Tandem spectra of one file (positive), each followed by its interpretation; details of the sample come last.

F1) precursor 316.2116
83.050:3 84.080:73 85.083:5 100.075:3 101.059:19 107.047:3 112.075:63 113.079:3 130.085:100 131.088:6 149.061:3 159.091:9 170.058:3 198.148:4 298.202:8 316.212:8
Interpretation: Best ion formula, uncertain: C16H30NO5+. Confidence 0.82. It comes off at 3.2 min.
Peak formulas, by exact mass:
- 316.212 = C16H30NO5+ precursor
- 298.202 = C16H28NO4+ (loss of H2O)
- 130.085 = C6H12NO2+
- 112.075 = C6H10NO+
- 101.059 = C5H9O2+
- 84.080 = C5H10N+

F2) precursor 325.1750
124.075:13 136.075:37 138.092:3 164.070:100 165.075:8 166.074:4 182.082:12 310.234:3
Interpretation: Best ion formula, uncertain: C16H25N2O5+. This scan alone may not settle the call. Confidence 0.85. It comes off at 3.2 min.
Peak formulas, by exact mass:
- 182.082 = C9H12NO3+
- 164.070 = C9H10NO2+
- 136.075 = C8H10NO+
- 124.075 = C7H10NO+

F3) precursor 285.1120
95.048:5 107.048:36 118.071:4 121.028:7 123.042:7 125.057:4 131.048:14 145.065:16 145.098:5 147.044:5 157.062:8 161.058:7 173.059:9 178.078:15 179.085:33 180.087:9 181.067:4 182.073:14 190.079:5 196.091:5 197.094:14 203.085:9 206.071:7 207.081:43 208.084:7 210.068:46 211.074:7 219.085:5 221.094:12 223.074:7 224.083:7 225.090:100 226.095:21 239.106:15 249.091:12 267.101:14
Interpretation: Likely formula C17H16O4 ([M+H]+, ion C17H17O4+). Confidence 0.74. It comes off at 3.3 min.
Peak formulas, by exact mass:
- 267.101 = C17H15O3+ (loss of H2O)
- 249.091 = C17H13O2+ (loss of 2 H2O)
- 239.106 = C16H15O2+ (loss of CH2O2)
- 225.090 = C15H13O2+ (loss of C2H4O2)
- 223.074 = C15H11O2+ (loss of C2H6O2)
- 221.094 = C16H13O+ (loss of CH2O2 + H2O)
- 211.074 = C14H11O2+ (loss of C3H6O2)
- 207.081 = C15H11O+ (loss of C2H6O3)
- 203.085 = C16H11+ (loss of CH6O4)
- 197.094 = C14H13O+ (loss of C3H4O3)
- 179.085 = C14H11+
- 173.059 = C11H9O2+
- 161.058 = C10H9O2+
- 147.044 = C9H7O2+
- 145.065 = C10H9O+
- 131.048 = C9H7O+
- 123.042 = C7H7O2+
- 121.028 = C7H5O2+
- 107.048 = C7H7O+
- 95.048 = C6H7O+

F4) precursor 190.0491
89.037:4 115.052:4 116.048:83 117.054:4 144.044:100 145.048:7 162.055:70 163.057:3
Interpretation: Likely formula C10H7NO3 ([M+H]+, ion C10H8NO3+). Confidence 0.88. It comes off at 3.4 min.
Chance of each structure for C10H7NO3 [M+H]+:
- Kynurenic acid, O=C(O)c1cc(=O)c2ccccc2[nH]1: 0.23
- 8-hydroxy-2-quinolinecarboxylic acid, O=C(O)c1ccc2cccc(O)c2n1: 0.04
- none of these: 0.73
Peak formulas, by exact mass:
- 162.055 = C9H8NO2+ (loss of CO)
- 144.044 = C9H6NO+ (loss of CH2O2)
- 116.048 = C8H6N+ (loss of C2H2O3)

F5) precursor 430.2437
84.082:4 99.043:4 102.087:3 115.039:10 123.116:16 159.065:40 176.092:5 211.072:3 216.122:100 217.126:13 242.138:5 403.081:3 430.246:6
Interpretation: [M+H]+ of C21H35NO8, probably COC(=O)CCC(=O)OCCN1C(C)(C)CC(OC(=O)CCC(=O)OC)CC1(C)C. Class: Carboxylic acids and derivatives. Confidence 0.77. It comes off at 3.5 min.
Chance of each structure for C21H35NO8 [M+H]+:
- COC(=O)CCC(=O)OCCN1C(C)(C)CC(OC(=O)CCC(=O)OC)CC1(C)C: 0.77
- none of these: 0.23
Peak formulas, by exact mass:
- 430.246 = C21H36NO8+ precursor
- 242.138 = C12H20NO4+
- 216.122 = C10H18NO4+
- 176.092 = C7H14NO4+
- 159.065 = C7H11O4+ from *CCOC(=O)CCC(=O)OC
- 123.116 = C9H15+
- 115.039 = C5H7O3+ from *C(=O)CCC(=O)OC

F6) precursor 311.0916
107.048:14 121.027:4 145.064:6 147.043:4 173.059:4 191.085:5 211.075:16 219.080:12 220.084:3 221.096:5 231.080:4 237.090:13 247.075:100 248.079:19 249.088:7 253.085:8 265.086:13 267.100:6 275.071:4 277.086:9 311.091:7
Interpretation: Likely formula C18H14O5 ([M+H]+, ion C18H15O5+). Confidence 0.88. It comes off at 3.5 min.
Peak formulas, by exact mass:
- 311.091 = C18H15O5+ precursor
- 275.071 = C18H11O3+ (loss of 2 H2O)
- 267.100 = C17H15O3+ (loss of CO2)
- 265.086 = C17H13O3+ (loss of CH2O2)
- 253.085 = C16H13O3+ (loss of C2H2O2)
- 249.088 = C17H13O2+ (loss of CH2O3)
- 247.075 = C17H11O2+ (loss of CH2O2 + H2O)
- 237.090 = C16H13O2+ (loss of C2H2O3)
- 221.096 = C16H13O+ (loss of C2H2O4)
- 219.080 = C16H11O+ (loss of C2H4O4)
- 211.075 = C14H11O2+
- 191.085 = C15H11+
- 173.059 = C11H9O2+
- 147.043 = C9H7O2+
- 145.064 = C10H9O+
- 107.048 = C7H7O+

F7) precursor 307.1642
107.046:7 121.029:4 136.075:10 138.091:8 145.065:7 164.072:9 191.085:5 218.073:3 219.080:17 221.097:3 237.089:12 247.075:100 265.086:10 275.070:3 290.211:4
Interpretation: Ion formula C16H23N2O4+; adduct and structure open. This scan alone may not settle the call. Some main peaks are unassigned, so the spectrum may be mixed. It comes off at 3.5 min.

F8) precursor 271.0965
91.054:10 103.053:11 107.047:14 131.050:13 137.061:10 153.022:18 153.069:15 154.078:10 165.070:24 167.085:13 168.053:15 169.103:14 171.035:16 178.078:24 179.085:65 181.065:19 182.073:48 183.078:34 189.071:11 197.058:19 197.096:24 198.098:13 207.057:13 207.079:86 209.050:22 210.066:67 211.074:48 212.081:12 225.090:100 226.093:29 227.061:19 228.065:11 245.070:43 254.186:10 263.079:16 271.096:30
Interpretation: Likely formula C16H14O4 ([M+H]+, ion C16H15O4+). Confidence 0.88. It comes off at 3.6 min.
Peak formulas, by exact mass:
- 271.096 = C16H15O4+ precursor
- 225.090 = C15H13O2+ (loss of CH2O2)
- 211.074 = C14H11O2+ (loss of C2H4O2)
- 207.079 = C15H11O+ (loss of CH2O2 + H2O)
- 197.096 = C14H13O+ (loss of C2H2O3)
- 197.058 = C13H9O2+ (loss of C3H6O2)
- 189.071 = C15H9+ (loss of CH6O4)
- 183.078 = C13H11O+ (loss of C3H4O3)
- 181.065 = C13H9O+ (loss of C3H6O3)
- 179.085 = C14H11+ (loss of C2H4O4)
- 169.103 = C13H13+
- 167.085 = C13H11+
- 165.070 = C13H9+
- 153.069 = C12H9+
- 137.061 = C8H9O2+
- 131.050 = C9H7O+
- 103.053 = C8H7+
- 91.054 = C7H7+

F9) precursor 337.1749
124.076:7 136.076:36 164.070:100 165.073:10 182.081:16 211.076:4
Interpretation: Best ion formula, uncertain: C17H25N2O5+. Confidence 0.54. It comes off at 3.7 min.
Peak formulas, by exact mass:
- 182.081 = C9H12NO3+
- 164.070 = C9H10NO2+
- 136.076 = C8H10NO+
- 124.076 = C7H10NO+

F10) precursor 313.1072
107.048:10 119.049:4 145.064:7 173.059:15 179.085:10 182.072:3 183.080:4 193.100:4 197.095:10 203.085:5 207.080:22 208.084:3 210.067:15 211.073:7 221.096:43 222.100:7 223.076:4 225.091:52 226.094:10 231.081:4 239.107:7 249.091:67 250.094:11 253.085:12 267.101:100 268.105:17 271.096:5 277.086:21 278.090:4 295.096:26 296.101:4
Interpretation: Likely formula C18H16O5 ([M+H]+, ion C18H17O5+). Confidence 0.90. It comes off at 3.7 min.
Peak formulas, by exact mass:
- 295.096 = C18H15O4+ (loss of H2O)
- 277.086 = C18H13O3+ (loss of 2 H2O)
- 271.096 = C16H15O4+ (loss of C2H2O)
- 267.101 = C17H15O3+ (loss of CH2O2)
- 253.085 = C16H13O3+ (loss of C2H4O2)
- 249.091 = C17H13O2+ (loss of CH2O2 + H2O)
- 239.107 = C16H15O2+ (loss of C2H2O3)
- 225.091 = C15H13O2+ (loss of C3H4O3)
- 221.096 = C16H13O+ (loss of C2H4O4)
- 207.080 = C15H11O+
- 203.085 = C16H11+
- 197.095 = C14H13O+
- 193.100 = C15H13+
- 179.085 = C14H11+
- 173.059 = C11H9O2+
- 145.064 = C10H9O+
- 107.048 = C7H7O+

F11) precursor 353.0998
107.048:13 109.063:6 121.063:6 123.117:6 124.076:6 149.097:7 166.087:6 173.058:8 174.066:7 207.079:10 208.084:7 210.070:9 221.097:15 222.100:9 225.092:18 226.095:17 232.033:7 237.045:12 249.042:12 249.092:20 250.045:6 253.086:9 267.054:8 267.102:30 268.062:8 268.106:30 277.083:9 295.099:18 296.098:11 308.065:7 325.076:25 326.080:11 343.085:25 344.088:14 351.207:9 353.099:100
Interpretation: Best ion formula, uncertain: C18H18NaO6+. This scan alone may not settle the call. Confidence 0.68. It comes off at 3.7 min.
Peak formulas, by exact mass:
- 353.099 = C18H18NaO6+ precursor
- 295.099 = C18H15O4+ (loss of H3NaO2)
- 267.102 = C17H15O3+ (loss of CH3NaO3)
- 253.086 = C16H13O3+
- 249.092 = C17H13O2+
- 225.092 = C15H13O2+
- 221.097 = C16H13O+
- 149.097 = C10H13O+

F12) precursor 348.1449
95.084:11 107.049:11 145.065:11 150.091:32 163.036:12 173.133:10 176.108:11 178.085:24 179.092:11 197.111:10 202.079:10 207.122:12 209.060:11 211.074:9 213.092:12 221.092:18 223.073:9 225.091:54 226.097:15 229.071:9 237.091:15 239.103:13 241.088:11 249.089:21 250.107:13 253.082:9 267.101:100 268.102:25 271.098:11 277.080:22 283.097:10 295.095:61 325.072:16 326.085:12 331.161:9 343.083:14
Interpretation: Best ion formula, uncertain: C18H22NO6+. Confidence 0.81. It comes off at 3.8 min.
Peak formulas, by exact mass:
- 295.095 = C18H15O4+ (loss of 2 H2O + NH3)
- 283.097 = C17H15O4+ (loss of CH7NO2)
- 271.098 = C16H15O4+ (loss of C2H7NO2)
- 267.101 = C17H15O3+ (loss of CH7NO3)
- 250.107 = C13H16NO4+ (loss of C5H6O2)
- 249.089 = C17H13O2+ (loss of CH9NO4)
- 241.088 = C15H13O3+
- 237.091 = C16H13O2+
- 229.071 = C10H13O6+
- 225.091 = C15H13O2+
- 223.073 = C15H11O2+
- 213.092 = C14H13O2+
- 211.074 = C14H11O2+
- 179.092 = C7H15O5+
- 178.085 = C10H12NO2+
- 176.108 = C11H14NO+
- 173.133 = C13H17+
- 150.091 = C9H12NO+
- 145.065 = C10H9O+
- 107.049 = C7H7O+
- 95.084 = C7H11+

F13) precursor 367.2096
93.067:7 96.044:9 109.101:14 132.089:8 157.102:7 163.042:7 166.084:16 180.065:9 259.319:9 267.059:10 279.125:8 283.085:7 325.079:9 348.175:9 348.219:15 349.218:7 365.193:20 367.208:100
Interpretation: Best ion formula, uncertain: C18H32NaO6+. This scan alone may not settle the call. It comes off at 3.8 min.

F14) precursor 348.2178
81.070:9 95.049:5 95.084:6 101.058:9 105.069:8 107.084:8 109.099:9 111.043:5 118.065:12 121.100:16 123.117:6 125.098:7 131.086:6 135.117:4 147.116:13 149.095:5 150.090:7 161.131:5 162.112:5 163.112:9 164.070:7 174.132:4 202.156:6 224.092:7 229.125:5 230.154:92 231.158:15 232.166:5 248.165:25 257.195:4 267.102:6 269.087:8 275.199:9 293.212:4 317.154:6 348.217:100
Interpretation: Best ion formula, uncertain: C20H30NO4+. This scan alone may not settle the call. Confidence 0.83. It comes off at 3.8 min.
Peak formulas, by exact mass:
- 348.217 = C20H30NO4+ precursor
- 293.212 = C18H29O3+ (loss of C2HNO)
- 275.199 = C18H27O2+ (loss of C2H3NO2)
- 248.165 = C15H22NO2+
- 230.154 = C15H20NO+
- 224.092 = C11H14NO4+
- 164.070 = C9H10NO2+
- 163.112 = C11H15O+
- 162.112 = C7H16NO3+
- 161.131 = C12H17+
- 150.090 = C9H12NO+
- 149.095 = C10H13O+
- 147.116 = C11H15+
- 135.117 = C10H15+
- 131.086 = C10H11+
- 123.117 = C9H15+
- 121.100 = C9H13+
- 118.065 = C8H8N+
- 111.043 = C6H7O2+
- 107.084 = C8H11+
- 105.069 = C8H9+
- 101.058 = C5H9O2+
- 95.084 = C7H11+
- 95.049 = C6H7O+
- 81.070 = C6H9+

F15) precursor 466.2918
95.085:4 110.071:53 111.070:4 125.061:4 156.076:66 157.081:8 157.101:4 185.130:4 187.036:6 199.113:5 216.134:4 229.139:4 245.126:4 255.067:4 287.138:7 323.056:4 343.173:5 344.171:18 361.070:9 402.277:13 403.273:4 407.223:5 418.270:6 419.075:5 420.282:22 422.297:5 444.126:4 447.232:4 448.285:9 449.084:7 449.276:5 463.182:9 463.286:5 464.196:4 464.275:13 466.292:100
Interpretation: Likely formula C24H39N3O6 ([M+H]+, ion C24H40N3O6+). Class: Carboxylic acids and derivatives. This scan alone may not settle the call. Confidence 0.73. It comes off at 3.9 min.
Peak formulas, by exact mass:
- 466.292 = C24H40N3O6+ precursor
- 422.297 = C23H40N3O4+ (loss of CO2)
- 420.282 = C23H38N3O4+ (loss of CH2O2)
- 418.270 = C23H36N3O4+ (loss of CH4O2)
- 402.277 = C23H36N3O3+ (loss of CH2O2 + H2O)
- 245.126 = C14H17N2O2+
- 216.134 = C9H18N3O3+
- 157.101 = C12H13+
- 156.076 = C6H10N3O2+
- 125.061 = C7H9O2+
- 110.071 = C5H8N3+
- 95.085 = C7H11+

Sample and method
Source: Ceratotherium simum simum
MS platform: maXis
Preparation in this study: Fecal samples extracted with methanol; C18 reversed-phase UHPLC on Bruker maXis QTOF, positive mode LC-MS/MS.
Extract: methanol
Method: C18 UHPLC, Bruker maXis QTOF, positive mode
Material: feces
Data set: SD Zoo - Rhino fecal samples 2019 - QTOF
